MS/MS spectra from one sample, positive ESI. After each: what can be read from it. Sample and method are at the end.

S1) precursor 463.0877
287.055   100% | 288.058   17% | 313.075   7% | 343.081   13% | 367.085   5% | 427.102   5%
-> [M+H]+ of C21H18O12; probably Luteolin 7-glucuronide, O=C(O)C1OC(Oc2cc(O)c3c(=O)cc(-c4ccc(O)c(O)c4)oc3c2)C(O)C(O)C1O or a near isomer. Estimated probability 0.75. Elutes at 6.0 min.
Peak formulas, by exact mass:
- 367.085: C20H15O7+ (loss of CH4O5)
- 343.081: C18H15O7+
- 287.055: C15H11O6+
Possible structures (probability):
- Scutellarein-7-glucuronide, O=C(O)C1OC(Oc2cc3oc(-c4ccc(O)cc4)cc(=O)c3c(O)c2O)C(O)C(O)C1O as [M+H]+: 0.21
- Luteolin 7-glucuronide, O=C(O)C1OC(Oc2cc(O)c3c(=O)cc(-c4ccc(O)c(O)c4)oc3c2)C(O)C(O)C1O as [M+H]+: 0.09
- O=C(O)C1OC(Oc2cc(O)c3cc(O)c(-c4ccc(O)c(O)c4)[o+]c3c2)C(O)C(O)C1O as [M]+: 0.06
- O=C(O)C1OC(Oc2cc3c(O)cc(O)cc3[o+]c2-c2ccc(O)c(O)c2)C(O)C(O)C1O as [M]+: 0.05
- other: 0.59

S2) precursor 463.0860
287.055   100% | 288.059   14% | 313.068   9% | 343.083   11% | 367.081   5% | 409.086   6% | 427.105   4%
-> [M+H]+ of C21H18O12; probably Luteolin 7-glucuronide, O=C(O)C1OC(Oc2cc(O)c3c(=O)cc(-c4ccc(O)c(O)c4)oc3c2)C(O)C(O)C1O or a near isomer. Estimated probability 0.74. Elutes at 6.0 min.
Peak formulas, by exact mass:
- 367.081: C20H15O7+ (loss of CH4O5)
- 343.083: C18H15O7+
- 313.068: C17H13O6+
- 287.055: C15H11O6+
Possible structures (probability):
- Scutellarein-7-glucuronide, O=C(O)C1OC(Oc2cc3oc(-c4ccc(O)cc4)cc(=O)c3c(O)c2O)C(O)C(O)C1O as [M+H]+: 0.21
- Luteolin 7-glucuronide, O=C(O)C1OC(Oc2cc(O)c3c(=O)cc(-c4ccc(O)c(O)c4)oc3c2)C(O)C(O)C1O as [M+H]+: 0.09
- O=C(O)C1OC(Oc2cc(O)c3cc(O)c(-c4ccc(O)c(O)c4)[o+]c3c2)C(O)C(O)C1O as [M]+: 0.06
- O=C(O)C1OC(Oc2cc3c(O)cc(O)cc3[o+]c2-c2ccc(O)c(O)c2)C(O)C(O)C1O as [M]+: 0.05
- other: 0.59

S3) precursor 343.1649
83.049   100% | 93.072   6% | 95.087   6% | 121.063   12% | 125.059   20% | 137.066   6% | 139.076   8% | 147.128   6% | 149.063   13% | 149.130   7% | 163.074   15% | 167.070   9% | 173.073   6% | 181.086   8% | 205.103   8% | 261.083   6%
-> Best ion formula, uncertain: C19H23N2O4+. Estimated probability 0.56. Elutes at 7.8 min.
Peak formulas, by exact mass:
- 205.103: C16H13+
- 181.086: C10H13O3+
- 173.073: C10H9N2O+
- 167.070: C9H11O3+
- 163.074: C10H11O2+
- 139.076: C8H11O2+
- 125.059: C7H9O2+
- 121.063: C8H9O+
- 95.087: C7H11+
- 83.049: C5H7O+

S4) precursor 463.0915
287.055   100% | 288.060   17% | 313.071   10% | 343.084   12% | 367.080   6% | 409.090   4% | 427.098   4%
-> [M+H]+ of C21H18O12; probably Luteolin 7-glucuronide, O=C(O)C1OC(Oc2cc(O)c3c(=O)cc(-c4ccc(O)c(O)c4)oc3c2)C(O)C(O)C1O or a near isomer. Estimated probability 0.74. Elutes at 6.0 min.
Peak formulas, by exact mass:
- 367.080: C20H15O7+ (loss of CH4O5)
- 343.084: C18H15O7+
- 313.071: C17H13O6+
- 287.055: C15H11O6+
Possible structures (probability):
- Scutellarein-7-glucuronide, O=C(O)C1OC(Oc2cc3oc(-c4ccc(O)cc4)cc(=O)c3c(O)c2O)C(O)C(O)C1O as [M+H]+: 0.21
- Luteolin 7-glucuronide, O=C(O)C1OC(Oc2cc(O)c3c(=O)cc(-c4ccc(O)c(O)c4)oc3c2)C(O)C(O)C1O as [M+H]+: 0.09
- O=C(O)C1OC(Oc2cc(O)c3cc(O)c(-c4ccc(O)c(O)c4)[o+]c3c2)C(O)C(O)C1O as [M]+: 0.06
- O=C(O)C1OC(Oc2cc3c(O)cc(O)cc3[o+]c2-c2ccc(O)c(O)c2)C(O)C(O)C1O as [M]+: 0.05
- other: 0.59

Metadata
Organism: Eremophila deserti
MS platform: micrOTOF-Q II
Material: leaf extract
Phylogenetic clade: ag
Setting: widespread
Study: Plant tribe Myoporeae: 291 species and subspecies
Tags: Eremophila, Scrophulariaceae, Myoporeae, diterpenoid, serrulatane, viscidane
